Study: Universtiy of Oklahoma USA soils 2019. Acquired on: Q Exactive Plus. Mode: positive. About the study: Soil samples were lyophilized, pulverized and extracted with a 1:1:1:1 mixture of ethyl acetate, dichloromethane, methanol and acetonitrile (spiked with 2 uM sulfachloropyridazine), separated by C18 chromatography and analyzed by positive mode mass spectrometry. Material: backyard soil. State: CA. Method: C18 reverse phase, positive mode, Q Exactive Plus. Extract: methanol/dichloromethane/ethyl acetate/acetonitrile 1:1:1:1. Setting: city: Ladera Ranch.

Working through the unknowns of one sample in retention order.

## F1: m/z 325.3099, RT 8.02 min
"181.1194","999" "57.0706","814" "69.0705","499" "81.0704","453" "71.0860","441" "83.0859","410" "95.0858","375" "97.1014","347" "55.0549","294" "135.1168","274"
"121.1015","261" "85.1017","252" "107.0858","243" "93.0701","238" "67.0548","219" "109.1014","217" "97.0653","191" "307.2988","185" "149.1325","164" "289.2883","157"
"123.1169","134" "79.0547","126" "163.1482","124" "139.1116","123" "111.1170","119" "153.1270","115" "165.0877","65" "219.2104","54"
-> Composition C21H41O2+; not identified further. Likely class: Fatty Acyls. Confidence 1.00.
Assigned peaks: 307.2988 = C21H39O+; 289.2883 = C21H37+; 163.1482 = C12H19+; 153.1270 = C10H17O+; 149.1325 = C11H17+; 139.1116 = C9H15O+; 135.1168 = C10H15+; 123.1169 = C9H15+; 121.1015 = C9H13+; 111.1170 = C8H15+; 109.1014 = C8H13+; 107.0858 = C8H11+; 97.1014 = C7H13+; 97.0653 = C6H9O+; 95.0858 = C7H11+; 93.0701 = C7H9+; 85.1017 = C6H13+; 83.0859 = C6H11+; 81.0704 = C6H9+; 79.0547 = C6H7+; 71.0860 = C5H11+; 69.0705 = C5H9+; 67.0548 = C5H7+; 57.0706 = C4H9+; 55.0549 = C4H7+

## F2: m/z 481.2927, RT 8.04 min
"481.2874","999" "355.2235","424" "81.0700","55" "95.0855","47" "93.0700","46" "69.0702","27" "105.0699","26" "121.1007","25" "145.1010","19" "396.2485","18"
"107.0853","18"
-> Formula candidates: C23H46O8P+ 0.61. Top candidate: [M+H]+ of C23H45O8P. Under C23H46O8P+: fragment formulas: 355.2235 C16H36O6P+, 145.1010 C11H13+, 121.1007 C9H13+, 107.0853 C8H11+, 105.0699 C8H9+, 95.0855 C7H11+, 93.0700 C7H9+, 81.0700 C6H9+, 69.0702 C5H9+.

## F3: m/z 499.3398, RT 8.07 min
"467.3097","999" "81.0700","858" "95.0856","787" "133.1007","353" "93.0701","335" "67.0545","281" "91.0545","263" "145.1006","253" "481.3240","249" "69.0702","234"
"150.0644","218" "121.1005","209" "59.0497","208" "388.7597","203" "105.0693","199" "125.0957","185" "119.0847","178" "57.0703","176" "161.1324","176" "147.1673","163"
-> By mass alone: 161.1324 C12H17+, 133.1007 C10H13+, 95.0856 C7H11+, 93.0701 C7H9+, 91.0545 C7H7+, 81.0700 C6H9+, 69.0702 C5H9+, 67.0545 C5H7+, 59.0497 C3H7O+, 57.0703 C4H9+. Possible markers: 91.0545 (benzyl or tropylium).

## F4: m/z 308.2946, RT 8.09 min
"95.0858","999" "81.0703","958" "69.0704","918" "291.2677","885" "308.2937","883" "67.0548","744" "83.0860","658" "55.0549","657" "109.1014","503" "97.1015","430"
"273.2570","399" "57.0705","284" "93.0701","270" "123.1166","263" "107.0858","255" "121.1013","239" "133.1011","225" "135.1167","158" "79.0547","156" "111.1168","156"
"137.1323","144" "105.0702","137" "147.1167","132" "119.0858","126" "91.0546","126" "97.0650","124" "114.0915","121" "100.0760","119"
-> Ion C20H38NO+, likely [M+H]+ of C20H37NO; structure open. Confidence 0.86.
Assigned peaks: 308.2937 = precursor; 291.2677 = C20H35O+; 273.2570 = C20H33+; 147.1167 = C11H15+; 137.1323 = C10H17+; 135.1167 = C10H15+; 133.1011 = C10H13+; 123.1166 = C9H15+; 121.1013 = C9H13+; 119.0858 = C9H11+; 114.0915 = C6H12NO+; 111.1168 = C8H15+; 109.1014 = C8H13+; 107.0858 = C8H11+; 105.0702 = C8H9+; 100.0760 = C5H10NO+; 97.1015 = C7H13+; 97.0650 = C6H9O+; 95.0858 = C7H11+; 93.0701 = C7H9+; 91.0546 = C7H7+; 83.0860 = C6H11+; 81.0703 = C6H9+; 79.0547 = C6H7+; 69.0704 = C5H9+; 67.0548 = C5H7+; 57.0705 = C4H9+; 55.0549 = C4H7+

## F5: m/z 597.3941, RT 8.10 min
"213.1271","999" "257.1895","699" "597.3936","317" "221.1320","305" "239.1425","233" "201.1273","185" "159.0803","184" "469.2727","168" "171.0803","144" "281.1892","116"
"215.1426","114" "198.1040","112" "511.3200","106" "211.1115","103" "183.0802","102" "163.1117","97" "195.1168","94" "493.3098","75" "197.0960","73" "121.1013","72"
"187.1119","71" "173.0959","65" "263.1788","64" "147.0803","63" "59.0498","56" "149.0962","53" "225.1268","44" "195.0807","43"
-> Tentative composition C40H53O4+. Confidence 0.68.
Assigned peaks: 597.3936 = precursor; 511.3200 = C35H43O3+; 493.3098 = C35H41O2+; 469.2727 = C32H37O3+; 281.1892 = C20H25O+; 263.1788 = C20H23+; 257.1895 = C18H25O+; 239.1425 = C17H19O+; 225.1268 = C16H17O+; 221.1320 = C17H17+; 215.1426 = C15H19O+; 213.1271 = C15H17O+; 211.1115 = C15H15O+; 201.1273 = C14H17O+; 198.1040 = C14H14O+•; 197.0960 = C14H13O+; 195.1168 = C15H15+; 195.0807 = C14H11O+; 187.1119 = C13H15O+; 183.0802 = C13H11O+; 173.0959 = C12H13O+; 171.0803 = C12H11O+; 163.1117 = C11H15O+; 159.0803 = C11H11O+; 149.0962 = C10H13O+; 147.0803 = C10H11O+; 121.1013 = C9H13+; 59.0498 = C3H7O+

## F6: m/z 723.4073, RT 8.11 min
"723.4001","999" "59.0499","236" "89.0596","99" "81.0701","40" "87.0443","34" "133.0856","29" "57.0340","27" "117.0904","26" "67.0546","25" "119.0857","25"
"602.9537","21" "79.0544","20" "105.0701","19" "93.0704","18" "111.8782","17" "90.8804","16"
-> Formula candidates: C40H60NaO10+ 0.11. By mass alone: 119.0857 C9H11+, 105.0701 C8H9+, 93.0704 C7H9+, 89.0596 C4H9O2+, 87.0443 C4H7O2+, 81.0701 C6H9+, 79.0544 C6H7+, 67.0546 C5H7+, 57.0340 C3H5O+. Possible markers: 89.0596 (polyethylene glycol unit).

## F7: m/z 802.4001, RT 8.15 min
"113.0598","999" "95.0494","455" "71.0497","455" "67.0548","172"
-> By mass alone: 113.0598 C6H9O2+, 95.0494 C6H7O+, 71.0497 C4H7O+, 67.0548 C5H7+.

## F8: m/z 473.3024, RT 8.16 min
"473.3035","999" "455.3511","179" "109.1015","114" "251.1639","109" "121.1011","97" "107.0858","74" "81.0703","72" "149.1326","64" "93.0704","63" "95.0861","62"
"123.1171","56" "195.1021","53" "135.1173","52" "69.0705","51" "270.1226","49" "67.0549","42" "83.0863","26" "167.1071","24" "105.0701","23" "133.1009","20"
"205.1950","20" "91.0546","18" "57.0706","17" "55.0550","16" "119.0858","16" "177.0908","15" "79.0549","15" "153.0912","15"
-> Composition C30H42NaO3+; not identified further. Another ion of the same compound would help confirm this. Confidence 0.98.
Assigned peaks: 473.3035 = precursor; 270.1226 = C15H19NaO3+•; 251.1639 = C15H23O3+; 205.1950 = C15H25+; 195.1021 = C11H15O3+; 177.0908 = C11H13O2+; 167.1071 = C10H15O2+; 153.0912 = C9H13O2+; 149.1326 = C11H17+; 135.1173 = C10H15+; 133.1009 = C10H13+; 123.1171 = C9H15+; 121.1011 = C9H13+; 119.0858 = C9H11+; 109.1015 = C8H13+; 107.0858 = C8H11+; 105.0701 = C8H9+; 95.0861 = C7H11+; 93.0704 = C7H9+; 91.0546 = C7H7+; 83.0863 = C6H11+; 81.0703 = C6H9+; 79.0549 = C6H7+; 69.0705 = C5H9+; 67.0549 = C5H7+; 57.0706 = C4H9+; 55.0550 = C4H7+
